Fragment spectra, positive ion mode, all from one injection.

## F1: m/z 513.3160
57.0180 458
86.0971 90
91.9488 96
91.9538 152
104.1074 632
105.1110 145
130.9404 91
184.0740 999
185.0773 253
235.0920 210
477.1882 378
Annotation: By mass alone: 104.1074 C5H14NO+, 86.0971 C5H12N+. The spectrum may be mixed. Observed at 90 s. Collision energy 27.5.

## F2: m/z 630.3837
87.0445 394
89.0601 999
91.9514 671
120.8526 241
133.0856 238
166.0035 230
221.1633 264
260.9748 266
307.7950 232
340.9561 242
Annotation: Best ion formula, uncertain: C28H52N7O9+. This spectrum alone may not be enough to confirm it. Observed at 92 s. Collision energy 27.5.
Peak formulas, by exact mass: 87.0445: C4H7O2+; 89.0601: C4H9O2+; 133.0856: C6H13O3+

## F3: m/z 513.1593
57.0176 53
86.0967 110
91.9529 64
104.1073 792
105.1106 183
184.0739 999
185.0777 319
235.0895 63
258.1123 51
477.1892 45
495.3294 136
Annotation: By mass alone: 104.1073 C5H14NO+, 86.0967 C5H12N+. The spectrum may be mixed. Observed at 94 s. Collision energy 27.5.

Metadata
Species: Mus musculus
MS platform: Thermo Q Exactive Orbitrap
Sample metadata: material: blood plasma; treatment: dimethyl fumarate; medium: control diet; diet: ctrl; chromatography: Reversed phase; Thermo Acclaim C30 (150 x 2.1mm,3um); sample source: Plasma
Title: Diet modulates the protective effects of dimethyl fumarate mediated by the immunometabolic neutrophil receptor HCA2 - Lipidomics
